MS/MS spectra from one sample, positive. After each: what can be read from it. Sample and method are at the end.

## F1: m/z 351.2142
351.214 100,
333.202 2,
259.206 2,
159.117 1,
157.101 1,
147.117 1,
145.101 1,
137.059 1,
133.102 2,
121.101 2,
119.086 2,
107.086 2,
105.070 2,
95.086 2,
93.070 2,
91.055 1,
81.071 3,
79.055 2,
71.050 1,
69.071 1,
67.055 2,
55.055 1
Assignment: Tentative composition C18H32NaO5+. This spectrum alone may not be enough to confirm it. Estimated probability 0.60. Collision energy 27.5.
Peaks: 55.055: C4H7+; 67.055: C5H7+; 69.071: C5H9+; 71.050: C4H7O+; 79.055: C6H7+; 81.071: C6H9+; 91.055: C7H7+; 93.070: C7H9+; 95.086: C7H11+; 105.070: C8H9+; 107.086: C8H11+; 119.086: C9H11+; 121.101: C9H13+; 133.102: C10H13+; 137.059: C8H9O2+; 145.101: C11H13+; 147.117: C11H15+; 157.101: C12H13+; 159.117: C12H15+; 259.206: C18H27O+ loss of H5NaO4; 351.214: C18H32NaO5+ precursor

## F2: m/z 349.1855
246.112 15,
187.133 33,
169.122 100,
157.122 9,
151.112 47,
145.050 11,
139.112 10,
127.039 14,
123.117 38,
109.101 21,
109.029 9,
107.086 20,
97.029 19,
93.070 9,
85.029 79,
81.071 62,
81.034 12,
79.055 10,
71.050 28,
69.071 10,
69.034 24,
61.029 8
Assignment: Likely formula C16H28O8 ([M+H]+, ion C16H29O8+). Estimated probability 0.76. Collision energy 27.5.
Peaks: 61.029: C2H5O2+; 69.034: C4H5O+; 69.071: C5H9+; 71.050: C4H7O+; 79.055: C6H7+; 81.034: C5H5O+; 81.071: C6H9+; 85.029: C4H5O2+; 93.070: C7H9+; 97.029: C5H5O2+; 107.086: C8H11+; 109.029: C6H5O2+; 109.101: C8H13+; 123.117: C9H15+; 127.039: C6H7O3+; 139.112: C9H15O+; 145.050: C6H9O4+; 151.112: C10H15O+; 157.122: C9H17O2+; 169.122: C10H17O2+; 187.133: C10H19O3+

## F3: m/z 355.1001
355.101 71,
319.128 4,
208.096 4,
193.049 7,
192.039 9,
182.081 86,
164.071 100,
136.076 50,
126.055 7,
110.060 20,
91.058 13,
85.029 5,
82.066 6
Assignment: Small ions: 136.076 C8H10NO+, 126.055 C6H8NO2+, 110.060 C6H8NO+, 82.066 C5H8N+. No formula scored well. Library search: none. Collision energy 27.5.

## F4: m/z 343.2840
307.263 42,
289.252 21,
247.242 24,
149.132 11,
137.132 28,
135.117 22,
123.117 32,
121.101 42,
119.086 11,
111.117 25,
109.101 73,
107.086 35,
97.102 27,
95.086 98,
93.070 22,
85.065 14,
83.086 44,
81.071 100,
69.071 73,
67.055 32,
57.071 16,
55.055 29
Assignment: Likely formula C20H38O4 ([M+H]+, ion C20H39O4+). Estimated probability 0.75. Collision energy 27.5.
Peaks: 55.055: C4H7+; 57.071: C4H9+; 67.055: C5H7+; 69.071: C5H9+; 81.071: C6H9+; 83.086: C6H11+; 85.065: C5H9O+; 93.070: C7H9+; 95.086: C7H11+; 97.102: C7H13+; 107.086: C8H11+; 109.101: C8H13+; 111.117: C8H15+; 119.086: C9H11+; 121.101: C9H13+; 123.117: C9H15+; 135.117: C10H15+; 137.132: C10H17+; 149.132: C11H17+; 247.242: C18H31+ loss of C2H8O4; 289.252: C20H33O+ loss of 3 H2O; 307.263: C20H35O2+ loss of 2 H2O

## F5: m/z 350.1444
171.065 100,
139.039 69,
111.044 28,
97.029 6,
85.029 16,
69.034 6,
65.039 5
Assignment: [M+NH4]+ of C14H20O9; a weak lead is COc1ccc(O)c(OC2OC(CO)C(O)C(O)C2O)c1OC or something close to it. Likely class: Organooxygen compounds. Estimated probability 0.51. Collision energy 27.5.
Peaks: 65.039: C5H5+; 69.034: C4H5O+; 85.029: C4H5O2+; 97.029: C5H5O2+; 111.044: C6H7O2+; 139.039: C7H7O3+; 171.065: C8H11O4+
Possible structures for C14H20O9 [M+NH4]+ (probability): Koaburaside, COc1cc(OC2OC(CO)C(O)C(O)C2O)cc(OC)c1O 0.23; Leonuriside A, COc1cc(O)cc(OC)c1OC1OC(CO)C(O)C(O)C1O 0.10; COc1ccc(O)c(OC2OC(CO)C(O)C(O)C2O)c1OC 0.05; not listed 0.62

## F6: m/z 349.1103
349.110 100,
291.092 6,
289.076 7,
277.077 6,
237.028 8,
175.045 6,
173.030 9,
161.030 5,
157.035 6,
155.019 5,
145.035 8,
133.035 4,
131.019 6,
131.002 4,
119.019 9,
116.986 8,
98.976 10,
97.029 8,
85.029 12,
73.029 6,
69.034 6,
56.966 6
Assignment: Small ions: 97.029 C5H5O2+, 85.029 C4H5O2+, 73.029 C3H5O2+. No formula scored well. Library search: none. Collision energy 27.5.

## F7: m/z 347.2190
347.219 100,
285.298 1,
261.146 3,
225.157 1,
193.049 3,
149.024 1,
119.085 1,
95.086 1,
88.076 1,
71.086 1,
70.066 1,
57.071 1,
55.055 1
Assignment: Small ions: 119.085 C9H11+, 95.086 C7H11+, 88.076 C4H10NO+, 71.086 C5H11+, 70.066 C4H8N+. No formula scored well. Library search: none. Collision energy 27.5.

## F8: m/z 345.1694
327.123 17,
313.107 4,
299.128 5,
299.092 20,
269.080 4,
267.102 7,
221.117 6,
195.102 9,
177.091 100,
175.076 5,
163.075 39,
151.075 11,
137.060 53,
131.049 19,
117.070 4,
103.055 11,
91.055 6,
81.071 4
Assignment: Likely formula C20H24O5 ([M+H]+, ion C20H25O5+). Estimated probability 0.90. Collision energy 27.5.
Peaks: 81.071: C6H9+; 91.055: C7H7+; 103.055: C8H7+; 117.070: C9H9+; 131.049: C9H7O+; 137.060: C8H9O2+; 151.075: C9H11O2+; 163.075: C10H11O2+; 175.076: C11H11O2+; 177.091: C11H13O2+; 195.102: C11H15O3+; 221.117: C13H17O3+; 267.102: C17H15O3+ loss of C3H10O2; 299.128: C18H19O4+ loss of C2H6O

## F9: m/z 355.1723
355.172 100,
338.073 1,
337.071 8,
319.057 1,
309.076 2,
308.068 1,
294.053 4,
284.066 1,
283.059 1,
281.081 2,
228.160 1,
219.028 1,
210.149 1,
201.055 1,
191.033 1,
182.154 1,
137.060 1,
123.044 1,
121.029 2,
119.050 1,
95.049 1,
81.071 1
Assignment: Small ions: 123.044 C7H7O2+, 95.049 C6H7O+. No formula scored well. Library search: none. Collision energy 27.5.

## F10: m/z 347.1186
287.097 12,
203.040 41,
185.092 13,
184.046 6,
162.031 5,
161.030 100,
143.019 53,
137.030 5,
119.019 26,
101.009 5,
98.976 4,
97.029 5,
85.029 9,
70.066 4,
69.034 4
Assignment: Neutral losses: C2H4O2 to 287.097. Small ions: 97.029 C5H5O2+, 85.029 C4H5O2+. No formula scored well. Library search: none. Collision energy 27.5.

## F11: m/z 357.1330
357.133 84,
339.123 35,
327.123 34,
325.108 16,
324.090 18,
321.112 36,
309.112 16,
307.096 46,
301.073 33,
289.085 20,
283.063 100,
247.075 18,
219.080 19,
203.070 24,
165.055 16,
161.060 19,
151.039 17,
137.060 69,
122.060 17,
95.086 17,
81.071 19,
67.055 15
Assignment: Likely formula C20H20O6 ([M+H]+, ion C20H21O6+). Estimated probability 0.74. Collision energy 27.5.
Peaks: 67.055: C5H7+; 81.071: C6H9+; 95.086: C7H11+; 137.060: C8H9O2+; 151.039: C8H7O3+; 161.060: C10H9O2+; 165.055: C9H9O3+; 203.070: C12H11O3+; 219.080: C16H11O+; 247.075: C17H11O2+; 307.096: C19H15O4+ loss of CH6O2; 309.112: C19H17O4+ loss of CH4O2; 321.112: C20H17O4+ loss of 2 H2O; 325.108: C19H17O5+ loss of CH4O; 327.123: C19H19O5+ loss of CH2O; 339.123: C20H19O5+ loss of H2O; 357.133: C20H21O6+ precursor
Possible structures (probability): Balanophonin, COc1cc(C2Oc3c(OC)cc(C=CC=O)cc3C2CO)ccc1O as [M+H]+ 0.21; COc1cc(C2Oc3c(OC)ccc(C=CC=O)c3C2CO)ccc1O as [M+H]+ 0.05; 4alpha-hydroxypinoresinol, COc1cc(C2OC(O)C3C(c4ccc(O)c(OC)c4)OCC23)ccc1O as [M+H-H2O]+ 0.05; not listed 0.69

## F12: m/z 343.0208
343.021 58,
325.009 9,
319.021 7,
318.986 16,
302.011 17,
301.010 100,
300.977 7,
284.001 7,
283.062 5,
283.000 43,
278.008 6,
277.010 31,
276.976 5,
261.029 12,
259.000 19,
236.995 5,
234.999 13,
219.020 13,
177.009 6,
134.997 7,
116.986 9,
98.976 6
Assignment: Reads as metal adduct ion. Estimated probability 0.54. Collision energy 27.5.

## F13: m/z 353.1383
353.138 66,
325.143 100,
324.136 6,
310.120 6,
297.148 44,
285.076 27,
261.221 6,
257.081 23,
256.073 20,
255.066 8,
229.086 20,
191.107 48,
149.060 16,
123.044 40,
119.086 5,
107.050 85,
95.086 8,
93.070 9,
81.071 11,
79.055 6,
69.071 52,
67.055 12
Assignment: Likely formula C21H20O5 ([M+H]+, ion C21H21O5+). Estimated probability 0.78. Collision energy 27.5.
Peaks: 67.055: C5H7+; 69.071: C5H9+; 79.055: C6H7+; 81.071: C6H9+; 93.070: C7H9+; 95.086: C7H11+; 107.050: C7H7O+; 119.086: C9H11+; 123.044: C7H7O2+; 149.060: C9H9O2+; 191.107: C12H15O2+; 229.086: C14H13O3+; 255.066: C15H11O4+ loss of C6H10O; 256.073: C15H12O4+•; 257.081: C15H13O4+ loss of C6H8O; 285.076: C16H13O5+ loss of C5H8; 297.148: C19H21O3+ loss of C2O2; 325.143: C20H21O4+ loss of CO; 353.138: C21H21O5+ precursor

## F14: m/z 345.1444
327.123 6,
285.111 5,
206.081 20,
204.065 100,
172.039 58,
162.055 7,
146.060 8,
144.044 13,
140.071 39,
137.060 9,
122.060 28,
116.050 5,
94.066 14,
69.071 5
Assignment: Formula candidates: C18H21N2O5+ 0.72. The first would be C18H20N2O5 as [M+H]+. Assuming C18H21N2O5+: assigned ions: 206.081 C11H12NO3+, 204.065 C11H10NO3+, 172.039 C10H6NO2+, 162.055 C9H8NO2+, 146.060 C9H8NO+, 144.044 C9H6NO+, 140.071 C7H10NO2+, 137.060 C8H9O2+, 122.060 C7H8NO+, 116.050 C8H6N+, 94.066 C6H8N+, 69.071 C5H9+. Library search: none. Collision energy 27.5.

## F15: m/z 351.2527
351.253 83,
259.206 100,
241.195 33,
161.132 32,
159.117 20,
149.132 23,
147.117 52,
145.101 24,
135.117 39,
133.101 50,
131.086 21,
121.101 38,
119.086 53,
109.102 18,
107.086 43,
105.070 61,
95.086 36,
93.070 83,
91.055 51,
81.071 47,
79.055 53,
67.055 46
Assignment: Tentatively the lipid MG 18:4 (C21H34O4, [M+H]+). Estimated probability 0.69. Collision energy 27.5.
Peaks: 67.055: C5H7+; 79.055: C6H7+; 81.071: C6H9+; 91.055: C7H7+; 93.070: C7H9+; 95.086: C7H11+; 105.070: C8H9+; 107.086: C8H11+; 109.102: C8H13+; 119.086: C9H11+; 121.101: C9H13+; 131.086: C10H11+; 133.101: C10H13+; 135.117: C10H15+; 145.101: C11H13+; 147.117: C11H15+; 149.132: C11H17+; 159.117: C12H15+; 161.132: C12H17+; 241.195: C18H25+; 259.206: C18H27O+ loss of C3H8O3; 351.253: C21H35O4+ precursor

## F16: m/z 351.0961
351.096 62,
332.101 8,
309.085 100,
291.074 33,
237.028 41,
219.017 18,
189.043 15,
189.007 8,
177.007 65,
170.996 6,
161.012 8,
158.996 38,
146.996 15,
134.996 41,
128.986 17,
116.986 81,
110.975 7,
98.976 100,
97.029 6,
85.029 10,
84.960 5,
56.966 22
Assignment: Probably not a sample metabolite as such: calcium adduct ion, CaC12H23O9+. Estimated probability 0.72. Collision energy 27.5.

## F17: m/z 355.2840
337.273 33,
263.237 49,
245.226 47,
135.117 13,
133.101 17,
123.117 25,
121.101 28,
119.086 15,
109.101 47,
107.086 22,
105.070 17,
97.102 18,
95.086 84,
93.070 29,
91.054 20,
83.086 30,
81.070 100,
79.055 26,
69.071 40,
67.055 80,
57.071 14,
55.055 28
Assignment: Likely formula C21H38O4 ([M+H]+, ion C21H39O4+). Estimated probability 0.97. Collision energy 27.5.
Peaks: 55.055: C4H7+; 57.071: C4H9+; 67.055: C5H7+; 69.071: C5H9+; 79.055: C6H7+; 81.070: C6H9+; 83.086: C6H11+; 91.054: C7H7+; 93.070: C7H9+; 95.086: C7H11+; 97.102: C7H13+; 105.070: C8H9+; 107.086: C8H11+; 109.101: C8H13+; 119.086: C9H11+; 121.101: C9H13+; 123.117: C9H15+; 133.101: C10H13+; 135.117: C10H15+; 245.226: C18H29+; 263.237: C18H31O+ loss of C3H8O3; 337.273: C21H37O3+ loss of H2O

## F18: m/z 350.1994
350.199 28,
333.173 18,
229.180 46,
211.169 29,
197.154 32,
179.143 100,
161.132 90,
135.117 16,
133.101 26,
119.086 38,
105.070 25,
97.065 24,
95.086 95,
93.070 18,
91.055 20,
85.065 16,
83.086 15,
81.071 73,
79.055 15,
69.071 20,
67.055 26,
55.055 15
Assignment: Tentative composition C16H32NO5S+. Estimated probability 0.71. Collision energy 27.5.
Peaks: 55.055: C4H7+; 67.055: C5H7+; 69.071: C5H9+; 79.055: C6H7+; 81.071: C6H9+; 83.086: C6H11+; 85.065: C5H9O+; 91.055: C7H7+; 93.070: C7H9+; 95.086: C7H11+; 97.065: C6H9O+; 105.070: C8H9+; 119.086: C9H11+; 133.101: C10H13+; 135.117: C10H15+; 161.132: C12H17+; 179.143: C12H19O+; 197.154: C12H21O2+; 211.169: C13H23O2+; 229.180: C13H25O3+; 333.173: C16H29O5S+ loss of NH3; 350.199: C16H32NO5S+ precursor

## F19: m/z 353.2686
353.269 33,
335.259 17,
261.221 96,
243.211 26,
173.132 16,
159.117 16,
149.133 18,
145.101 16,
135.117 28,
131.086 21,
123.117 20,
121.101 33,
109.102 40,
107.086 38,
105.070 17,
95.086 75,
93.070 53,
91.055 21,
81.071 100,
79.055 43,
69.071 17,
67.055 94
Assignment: Tentatively the lipid MG 18:3 (C21H36O4, [M+H]+). Estimated probability 0.57. Collision energy 27.5.
Peaks: 67.055: C5H7+; 69.071: C5H9+; 79.055: C6H7+; 81.071: C6H9+; 91.055: C7H7+; 93.070: C7H9+; 95.086: C7H11+; 105.070: C8H9+; 107.086: C8H11+; 109.102: C8H13+; 121.101: C9H13+; 123.117: C9H15+; 131.086: C10H11+; 135.117: C10H15+; 145.101: C11H13+; 149.133: C11H17+; 159.117: C12H15+; 173.132: C13H17+; 243.211: C18H27+; 261.221: C18H29O+ loss of C3H8O3; 335.259: C21H35O3+ loss of H2O; 353.269: C21H37O4+ precursor

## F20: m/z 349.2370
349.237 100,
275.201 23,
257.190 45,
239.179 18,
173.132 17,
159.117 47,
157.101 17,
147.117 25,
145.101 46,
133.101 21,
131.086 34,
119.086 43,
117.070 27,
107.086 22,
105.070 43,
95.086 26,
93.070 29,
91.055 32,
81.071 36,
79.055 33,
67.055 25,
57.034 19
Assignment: Tentatively the lipid MG 18:4;O (C21H34O5, [M+H-H2O]+). Estimated probability 0.55. Collision energy 27.5.
Peaks: 57.034: C3H5O+; 67.055: C5H7+; 79.055: C6H7+; 81.071: C6H9+; 91.055: C7H7+; 93.070: C7H9+; 95.086: C7H11+; 105.070: C8H9+; 107.086: C8H11+; 117.070: C9H9+; 119.086: C9H11+; 131.086: C10H11+; 133.101: C10H13+; 145.101: C11H13+; 147.117: C11H15+; 157.101: C12H13+; 159.117: C12H15+; 173.132: C13H17+; 239.179: C18H23+; 257.190: C18H25O+ loss of C3H8O3; 275.201: C18H27O2+ loss of C3H6O2; 349.237: C21H33O4+ precursor

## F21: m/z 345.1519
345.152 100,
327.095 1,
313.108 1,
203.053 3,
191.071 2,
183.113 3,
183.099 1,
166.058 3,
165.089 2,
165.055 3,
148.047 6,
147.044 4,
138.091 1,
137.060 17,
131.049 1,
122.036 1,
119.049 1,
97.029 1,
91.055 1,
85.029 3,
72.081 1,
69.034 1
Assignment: Neutral losses: C6H12O6 to 165.089. Small ions: 138.091 C8H12NO+, 97.029 C5H5O2+, 91.055 C7H7+, 85.029 C4H5O2+, 72.081 C4H10N+. No formula scored well. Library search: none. Collision energy 27.5.

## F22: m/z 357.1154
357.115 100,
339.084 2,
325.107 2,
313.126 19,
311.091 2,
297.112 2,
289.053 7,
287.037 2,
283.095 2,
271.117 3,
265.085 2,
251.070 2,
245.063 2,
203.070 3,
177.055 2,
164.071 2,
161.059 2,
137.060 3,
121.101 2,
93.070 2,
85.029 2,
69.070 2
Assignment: Tentative composition C14H22NaO9+. Estimated probability 0.54. Collision energy 27.5.
Peaks: 69.070: C5H9+; 85.029: C4H5O2+; 93.070: C7H9+; 121.101: C9H13+; 137.060: C8H9O2+; 161.059: C10H9O2+; 177.055: C10H9O3+; 203.070: C12H11O3+; 245.063: C8H14NaO7+; 287.037: C9H12NaO9+ loss of C5H10; 289.053: C9H14NaO9+ loss of C5H8; 313.126: C13H22NaO7+ loss of CO2; 357.115: C14H22NaO9+ precursor

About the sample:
Source given for the study: Lespedeza thunbergii subsp. Formosa
Acquired on: Q Exactive
Data set: Reference metabolome of Lespedeza thunbergii subsp. Formosa, several tissues, redundant spectra removed
